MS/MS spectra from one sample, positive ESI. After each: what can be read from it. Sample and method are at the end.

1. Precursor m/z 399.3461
{101.0590, 1.00} = C5H9O2+|{109.0646, 0.08} = C7H9O+|{109.1012, 0.06} = C8H13+|{111.0441, 0.45} = C6H7O2+|{121.0651, 0.04} = C8H9O+|{123.0788, 0.04} = C8H11O+|{128.9975, 0.10}|{135.0821, 0.10}|{137.0581, 0.05} = C8H9O2+|{151.0590, 0.10}|{157.0963, 0.04}|{161.0857, 0.05}|{169.1053, 0.04}|{193.0868, 0.05}|{195.1185, 0.05}|{299.1598, 0.05}
Annotation: C24H47O4+; most likely C24H46O4 as [M+H]+. No structure assigned. Likely class: Fatty Acyls. Observed at 510 s.
Structure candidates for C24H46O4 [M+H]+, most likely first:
  15% bis(7-methyloctyl) hexanedioate, CC(C)CCCCCCOC(=O)CCCCC(=O)OCCCCCCC(C)C
  7% 6-octadecoxy-6-oxohexanoic acid, CCCCCCCCCCCCCCCCCCOC(=O)CCCCC(=O)O
  6% 6-(16-methylheptadecoxy)-6-oxohexanoic acid, CC(C)CCCCCCCCCCCCCCCOC(=O)CCCCC(=O)O
  5% dinonyl hexanedioate, CCCCCCCCCOC(=O)CCCCC(=O)OCCCCCCCCC
  67% none of these

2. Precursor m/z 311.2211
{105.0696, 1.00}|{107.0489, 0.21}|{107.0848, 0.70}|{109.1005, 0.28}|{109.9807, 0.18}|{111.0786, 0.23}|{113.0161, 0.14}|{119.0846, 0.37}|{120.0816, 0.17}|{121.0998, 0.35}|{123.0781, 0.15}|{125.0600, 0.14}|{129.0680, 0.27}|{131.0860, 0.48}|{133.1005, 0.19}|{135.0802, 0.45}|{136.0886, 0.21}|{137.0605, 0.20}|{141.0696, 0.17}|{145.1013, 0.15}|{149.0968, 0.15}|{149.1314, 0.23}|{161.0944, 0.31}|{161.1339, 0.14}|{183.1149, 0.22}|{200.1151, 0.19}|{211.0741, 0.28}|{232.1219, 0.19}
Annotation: By mass alone: 149.1314 C11H17+, 135.0802 C9H11O+, 119.0846 C9H11+, 109.1005 C8H13+, 107.0848 C8H11+, 107.0489 C7H7O+, 105.0696 C8H9+. Observed at 510 s.

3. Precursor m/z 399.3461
{101.0588, 1.00} = C5H9O2+|{102.0915, 0.06}|{103.0944, 0.18}|{105.0021, 0.04}|{105.0694, 0.12} = C8H9+|{107.0849, 0.11} = C8H11+|{109.0615, 0.11}|{109.1012, 0.06} = C8H13+|{111.0428, 0.86} = C6H7O2+|{120.0781, 0.08}|{121.0994, 0.08}|{123.0436, 0.05} = C7H7O2+|{123.0781, 0.06}|{127.0725, 0.06}|{131.0835, 0.09}|{142.9790, 0.05}|{145.0993, 0.05}|{148.9708, 0.08}|{159.1189, 0.05}|{161.0958, 0.13} = C11H13O+|{169.0582, 0.09}|{173.1323, 0.11} = C13H17+|{177.1263, 0.10} = C12H17O+|{182.1069, 0.04}|{183.1179, 0.05}|{194.0822, 0.06}|{199.0746, 0.05}|{225.1642, 0.07}
Annotation: C24H47O4+; most likely C24H46O4 as [M+H]+. No structure assigned. Likely class: Fatty Acyls. Observed at 511 s.
Structure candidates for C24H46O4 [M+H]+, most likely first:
  13% bis(7-methyloctyl) hexanedioate, CC(C)CCCCCCOC(=O)CCCCC(=O)OCCCCCCC(C)C
  4% 6-octadecoxy-6-oxohexanoic acid, CCCCCCCCCCCCCCCCCCOC(=O)CCCCC(=O)O
  4% dinonyl hexanedioate, CCCCCCCCCOC(=O)CCCCC(=O)OCCCCCCCCC
  79% none of these

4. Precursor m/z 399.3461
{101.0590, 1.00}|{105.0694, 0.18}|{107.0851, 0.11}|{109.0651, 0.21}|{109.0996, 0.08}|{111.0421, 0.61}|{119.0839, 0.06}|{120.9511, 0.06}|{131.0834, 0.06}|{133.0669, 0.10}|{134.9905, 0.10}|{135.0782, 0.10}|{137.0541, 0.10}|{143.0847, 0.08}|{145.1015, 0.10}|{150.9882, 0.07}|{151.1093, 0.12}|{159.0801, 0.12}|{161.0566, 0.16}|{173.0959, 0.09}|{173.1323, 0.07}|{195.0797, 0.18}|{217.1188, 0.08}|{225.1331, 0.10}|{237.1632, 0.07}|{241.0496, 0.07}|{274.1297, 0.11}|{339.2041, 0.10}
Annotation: C24H47O4+; most likely C24H46O4 as [M+H]+. No structure assigned. Observed at 511 s.

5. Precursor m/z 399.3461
{101.0590, 1.00} = C5H9O2+|{105.0660, 0.08}|{107.0521, 0.07}|{107.0849, 0.12} = C8H11+|{111.0438, 0.62} = C6H7O2+|{111.0791, 0.19} = C7H11O+|{129.0515, 0.13}|{129.0712, 0.07}|{133.1010, 0.14}|{136.1207, 0.08}|{145.0664, 0.07}|{149.1277, 0.08}|{157.1001, 0.11} = C12H13+|{160.0824, 0.10}|{167.0870, 0.07}|{169.0984, 0.08}|{172.0842, 0.10}|{173.1323, 0.07} = C13H17+|{175.0393, 0.10}|{191.1028, 0.09}|{203.9725, 0.06}|{214.1190, 0.17}|{215.1417, 0.07}|{263.1478, 0.08}|{271.1215, 0.08}|{289.1375, 0.15}|{314.2380, 0.08}|{317.0267, 0.13}
Annotation: C24H47O4+; most likely C24H46O4 as [M+H]+. No structure assigned. Likely class: Fatty Acyls. Observed at 513 s.
Structure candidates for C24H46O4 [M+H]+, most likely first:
  8% bis(7-methyloctyl) hexanedioate, CC(C)CCCCCCOC(=O)CCCCC(=O)OCCCCCCC(C)C
  4% 6-octadecoxy-6-oxohexanoic acid, CCCCCCCCCCCCCCCCCCOC(=O)CCCCC(=O)O
  88% none of these

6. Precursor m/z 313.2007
{105.0696, 0.11} = C8H9+|{107.0851, 0.07} = C8H11+|{109.0645, 0.28} = C7H9O+|{111.0430, 0.13} = C6H7O2+|{119.0845, 0.06} = C9H11+|{125.0583, 0.07} = C7H9O2+|{135.0788, 0.05} = C9H11O+|{137.0591, 1.00} = C8H9O2+|{151.0745, 0.04} = C9H11O2+
Annotation: Ion formula probably C17H29O5+. This ion alone may not settle the call. Observed at 514 s.

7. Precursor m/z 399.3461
{101.0264, 0.06}|{101.0587, 1.00} = C5H9O2+|{105.0705, 0.18}|{107.0848, 0.05} = C8H11+|{109.0984, 0.08}|{111.0430, 0.38} = C6H7O2+|{117.0705, 0.08}|{120.0493, 0.07}|{121.1002, 0.13}|{123.0448, 0.08}|{123.0796, 0.06} = C8H11O+|{125.0960, 0.05} = C8H13O+|{126.0180, 0.05}|{129.0515, 0.07}|{131.0838, 0.28}|{135.0781, 0.08}|{140.0782, 0.12}|{146.0650, 0.12}|{147.1158, 0.09} = C11H15+|{148.1233, 0.07}|{157.0993, 0.08}|{171.9656, 0.11}|{173.1336, 0.15}|{176.1063, 0.10}|{203.0649, 0.04}|{231.1169, 0.08}|{269.0439, 0.06}|{321.0727, 0.06}
Annotation: C24H47O4+; most likely C24H46O4 as [M+H]+. No structure assigned. Likely class: Fatty Acyls. Observed at 515 s.
Structure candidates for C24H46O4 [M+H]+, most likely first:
  7% bis(7-methyloctyl) hexanedioate, CC(C)CCCCCCOC(=O)CCCCC(=O)OCCCCCCC(C)C
  5% 6-octadecoxy-6-oxohexanoic acid, CCCCCCCCCCCCCCCCCCOC(=O)CCCCC(=O)O
  88% none of these

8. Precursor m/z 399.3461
{101.0588, 1.00} = C5H9O2+|{102.0897, 0.07}|{105.0696, 0.19} = C8H9+|{107.0848, 0.11} = C8H11+|{111.0439, 0.69} = C6H7O2+|{112.0827, 0.12}|{119.0841, 0.10} = C9H11+|{131.0846, 0.15} = C10H11+|{133.1009, 0.18}|{135.0788, 0.10} = C9H11O+|{141.0697, 0.12}|{145.1011, 0.25} = C11H13+|{147.0782, 0.08}|{147.1158, 0.07} = C11H15+|{151.0753, 0.07} = C9H11O2+|{157.1002, 0.11} = C12H13+|{159.1169, 0.11} = C12H15+|{165.0446, 0.10}|{173.0959, 0.07}|{177.0874, 0.06}|{183.0782, 0.09}|{206.1103, 0.10}|{222.1388, 0.06}|{229.1559, 0.06}|{248.0341, 0.07}|{249.1789, 0.07}|{264.9940, 0.10}|{301.0501, 0.06}
Annotation: C24H47O4+; most likely C24H46O4 as [M+H]+. No structure assigned. Observed at 519 s.

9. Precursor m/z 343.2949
{102.0300, 0.05}|{105.0701, 0.32} = C8H9+|{107.0850, 0.27} = C8H11+|{109.0651, 0.08} = C7H9O+|{109.1011, 0.47} = C8H13+|{119.0844, 0.22} = C9H11+|{123.0620, 0.06}|{123.1166, 0.14} = C9H15+|{129.0689, 0.07} = C10H9+|{131.0834, 0.19}|{133.1005, 0.06}|{135.0795, 0.17} = C9H11O+|{135.1142, 0.05}|{137.0581, 0.07} = C8H9O2+|{137.0946, 0.08} = C9H13O+|{145.0641, 0.11} = C10H9O+|{145.1022, 0.08}|{156.0922, 0.15} = C12H12+•|{159.0823, 0.06}|{161.0593, 0.06}|{163.1066, 0.06} = C6H15N2O3+|{165.1639, 0.05} = C12H21+|{175.1120, 0.05}|{183.1730, 0.28} = C12H23O+|{191.0837, 0.05}|{202.1300, 0.06}|{213.1283, 0.07}|{240.2305, 1.00} = C15H30NO+
Annotation: Ion formula probably C19H39N2O3+. Observed at 519 s.

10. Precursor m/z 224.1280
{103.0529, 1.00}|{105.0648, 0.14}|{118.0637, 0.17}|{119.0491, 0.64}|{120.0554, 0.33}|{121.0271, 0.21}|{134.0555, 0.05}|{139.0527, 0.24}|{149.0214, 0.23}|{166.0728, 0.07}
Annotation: No confident match or formula. Observed at 519 s.

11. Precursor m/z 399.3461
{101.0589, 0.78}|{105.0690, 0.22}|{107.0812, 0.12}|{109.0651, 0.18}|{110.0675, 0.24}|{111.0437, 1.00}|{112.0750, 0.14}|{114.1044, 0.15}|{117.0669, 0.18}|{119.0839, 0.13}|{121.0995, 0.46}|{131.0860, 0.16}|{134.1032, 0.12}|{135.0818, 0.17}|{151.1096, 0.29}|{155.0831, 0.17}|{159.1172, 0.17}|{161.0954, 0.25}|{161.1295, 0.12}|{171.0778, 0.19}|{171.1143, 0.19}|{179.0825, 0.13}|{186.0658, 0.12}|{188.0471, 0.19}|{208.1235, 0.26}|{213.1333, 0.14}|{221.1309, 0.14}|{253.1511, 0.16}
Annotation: C24H47O4+; most likely C24H46O4 as [M+H]+. No structure assigned. Observed at 521 s.

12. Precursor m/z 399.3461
{101.0589, 1.00} = C5H9O2+|{105.0686, 0.17} = C8H9+|{106.0799, 0.05}|{107.0834, 0.07}|{111.0431, 0.59} = C6H7O2+|{111.0816, 0.06}|{120.0888, 0.06}|{123.0781, 0.08}|{125.0959, 0.07} = C8H13O+|{135.0431, 0.06}|{135.0821, 0.06}|{135.1145, 0.11}|{136.0603, 0.11}|{137.1229, 0.07}|{139.0738, 0.08} = C8H11O2+|{147.0793, 0.07} = C10H11O+|{158.1102, 0.06}|{159.0785, 0.07}|{159.1172, 0.10}|{161.0944, 0.05} = C11H13O+|{163.0750, 0.06}|{167.0860, 0.06}|{172.0740, 0.06}|{189.0913, 0.05}|{192.0934, 0.05}|{199.1088, 0.07}|{211.1092, 0.07}|{314.0481, 0.05}
Annotation: C24H47O4+; most likely C24H46O4 as [M+H]+. No structure assigned. Observed at 521 s.
Structure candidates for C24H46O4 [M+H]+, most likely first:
  13% bis(7-methyloctyl) hexanedioate, CC(C)CCCCCCOC(=O)CCCCC(=O)OCCCCCCC(C)C
  5% 6-octadecoxy-6-oxohexanoic acid, CCCCCCCCCCCCCCCCCCOC(=O)CCCCC(=O)O
  4% dinonyl hexanedioate, CCCCCCCCCOC(=O)CCCCC(=O)OCCCCCCCCC
  78% none of these

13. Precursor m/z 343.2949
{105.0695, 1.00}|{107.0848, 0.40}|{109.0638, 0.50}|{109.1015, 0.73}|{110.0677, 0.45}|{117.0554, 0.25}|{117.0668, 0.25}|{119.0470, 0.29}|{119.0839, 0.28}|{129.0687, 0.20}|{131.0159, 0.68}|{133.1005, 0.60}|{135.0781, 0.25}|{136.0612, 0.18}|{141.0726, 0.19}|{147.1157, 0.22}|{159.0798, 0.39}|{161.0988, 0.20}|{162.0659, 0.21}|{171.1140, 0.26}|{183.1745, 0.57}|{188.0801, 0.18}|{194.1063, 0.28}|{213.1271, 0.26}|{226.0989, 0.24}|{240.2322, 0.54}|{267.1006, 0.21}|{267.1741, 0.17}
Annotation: Ion formula probably C19H39N2O3+. Observed at 522 s.

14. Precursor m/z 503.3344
{105.0693, 0.40} = C8H9+|{107.0849, 1.00} = C8H11+|{109.0632, 0.33}|{111.0798, 0.15} = C7H11O+|{119.0842, 0.48} = C9H11+|{121.1026, 0.15}|{128.0772, 0.18}|{131.0852, 0.20} = C10H11+|{133.1008, 0.47}|{135.1151, 0.23}|{145.1009, 0.38} = C11H13+|{147.1158, 0.23} = C11H15+|{149.0941, 0.25}|{149.1311, 0.14} = C11H17+|{159.0785, 0.22}|{159.1173, 0.31}|{163.1107, 0.20} = C11H15O+|{170.1114, 0.16}|{175.1475, 0.16} = C13H19+|{187.1477, 0.17} = C14H19+|{189.1639, 0.42}|{213.1233, 0.17}|{217.1577, 0.50} = C15H21O+|{263.1265, 0.22} = C15H19O4+|{267.1589, 0.49}|{271.2053, 0.26} = C19H27O+|{421.2533, 0.15}|{503.3310, 0.14} = C30H47O6+ precursor
Annotation: Ion formula probably C30H47O6+. Observed at 522 s.

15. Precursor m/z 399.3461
{101.0587, 1.00} = C5H9O2+|{110.0693, 0.07}|{111.0428, 0.43} = C6H7O2+|{116.0774, 0.06}|{118.0388, 0.06}|{121.1032, 0.07}|{131.0840, 0.09} = C10H11+|{133.1005, 0.13}|{135.0781, 0.05}|{139.1137, 0.05}|{145.1016, 0.06}|{147.0780, 0.08}|{149.0974, 0.08}|{150.0677, 0.05}|{157.1020, 0.13}|{159.1158, 0.15} = C12H15+|{167.0358, 0.09}|{170.1031, 0.10}|{173.0959, 0.09}|{182.1111, 0.11}|{209.1304, 0.07}|{215.0859, 0.06}|{225.1593, 0.06}|{251.1460, 0.05}|{266.1296, 0.05}|{278.1304, 0.09}|{280.1554, 0.05}|{292.2293, 0.07}
Annotation: C24H47O4+; most likely C24H46O4 as [M+H]+. No structure assigned. Likely class: Fatty Acyls. Observed at 523 s.
Structure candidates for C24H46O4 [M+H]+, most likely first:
  13% bis(7-methyloctyl) hexanedioate, CC(C)CCCCCCOC(=O)CCCCC(=O)OCCCCCCC(C)C
  5% 6-octadecoxy-6-oxohexanoic acid, CCCCCCCCCCCCCCCCCCOC(=O)CCCCC(=O)O
  5% dinonyl hexanedioate, CCCCCCCCCOC(=O)CCCCC(=O)OCCCCCCCCC
  3% 6-O-decyl 1-O-octyl hexanedioate, CCCCCCCCCCOC(=O)CCCCC(=O)OCCCCCCCC
  74% none of these

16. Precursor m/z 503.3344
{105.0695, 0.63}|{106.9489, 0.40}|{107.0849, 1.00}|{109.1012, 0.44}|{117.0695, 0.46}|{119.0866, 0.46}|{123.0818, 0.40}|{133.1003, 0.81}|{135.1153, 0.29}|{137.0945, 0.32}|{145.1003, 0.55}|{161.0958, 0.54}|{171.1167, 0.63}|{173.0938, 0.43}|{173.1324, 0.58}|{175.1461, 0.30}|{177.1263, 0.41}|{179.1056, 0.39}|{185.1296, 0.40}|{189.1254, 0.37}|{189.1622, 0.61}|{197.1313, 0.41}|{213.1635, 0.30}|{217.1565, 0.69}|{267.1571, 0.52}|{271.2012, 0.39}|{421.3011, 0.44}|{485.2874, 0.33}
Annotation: By mass alone: 145.1003 C11H13+, 117.0695 C9H9+, 109.1012 C8H13+, 107.0849 C8H11+, 105.0695 C8H9+. Observed at 523 s.

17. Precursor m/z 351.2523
{105.0694, 1.00} = C8H9+|{106.0762, 0.11} = C8H10+•|{107.0851, 0.23} = C8H11+|{109.0650, 0.14} = C7H9O+|{117.0710, 0.34}|{119.0841, 0.75} = C9H11+|{123.0824, 0.26}|{123.1203, 0.09}|{125.0609, 0.19}|{125.0960, 0.12} = C8H13O+|{129.0698, 0.34} = C10H9+|{131.0850, 0.09} = C10H11+|{133.1012, 0.30}|{135.0419, 0.12}|{135.1173, 0.23}|{143.0849, 0.15} = C11H11+|{145.1016, 0.36}|{146.1027, 0.15}|{147.1162, 0.13} = C11H15+|{161.1295, 0.10}|{171.1165, 0.19} = C13H15+|{172.1239, 0.10}|{175.0939, 0.09}|{182.1069, 0.10}|{189.0917, 0.16}|{199.1104, 0.08}|{215.0555, 0.11}|{281.0403, 0.21}
Annotation: C21H35O4+; most likely C21H34O4 as [M+H]+. No structure assigned. This scan alone may not settle the call. Observed at 523 s.

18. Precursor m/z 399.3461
{101.0585, 1.00} = C5H9O2+|{105.0676, 0.20}|{107.0848, 0.22} = C8H11+|{109.1012, 0.11} = C8H13+|{110.0711, 0.09}|{111.0430, 0.71} = C6H7O2+|{117.0703, 0.19}|{119.0838, 0.30}|{121.0652, 0.24}|{121.1025, 0.09}|{135.0821, 0.11}|{145.1015, 0.09}|{149.0941, 0.12}|{153.0662, 0.07}|{159.0127, 0.17}|{160.1219, 0.07}|{161.0944, 0.13} = C11H13O+|{171.0778, 0.07}|{175.0710, 0.08}|{177.0639, 0.17}|{177.0924, 0.07}|{223.1094, 0.11}|{225.1331, 0.07}|{225.1604, 0.13}|{240.0737, 0.09}|{243.1412, 0.08}|{244.1944, 0.07}|{311.1031, 0.06}
Annotation: C24H47O4+; most likely C24H46O4 as [M+H]+. No structure assigned. Likely class: Fatty Acyls. Observed at 524 s.

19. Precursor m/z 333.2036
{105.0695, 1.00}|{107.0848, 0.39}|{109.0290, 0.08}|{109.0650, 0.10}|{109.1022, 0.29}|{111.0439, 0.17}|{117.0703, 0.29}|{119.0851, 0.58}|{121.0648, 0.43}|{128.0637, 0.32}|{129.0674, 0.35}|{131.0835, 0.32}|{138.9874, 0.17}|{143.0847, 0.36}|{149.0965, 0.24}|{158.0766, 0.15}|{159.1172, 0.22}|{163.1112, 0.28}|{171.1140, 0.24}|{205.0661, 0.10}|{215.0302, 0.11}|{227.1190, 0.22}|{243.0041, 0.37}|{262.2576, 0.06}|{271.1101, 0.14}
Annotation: By mass alone: 163.1112 C11H15O+, 143.0847 C11H11+, 119.0851 C9H11+, 111.0439 C6H7O2+, 107.0848 C8H11+, 105.0695 C8H9+. Observed at 525 s.

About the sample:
Species: Oldenlandia diffusa
Acquired on: 6545 Q-TOF LC/MS
Preparation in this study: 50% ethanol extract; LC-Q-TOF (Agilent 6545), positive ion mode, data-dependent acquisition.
Sample metadata: material: herbal medicine (traditional Chinese medicine) extract; extract: 50% ethanol
Dataset: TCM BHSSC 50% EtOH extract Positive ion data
Tags: TCM, 50% EtOH extract
MassIVE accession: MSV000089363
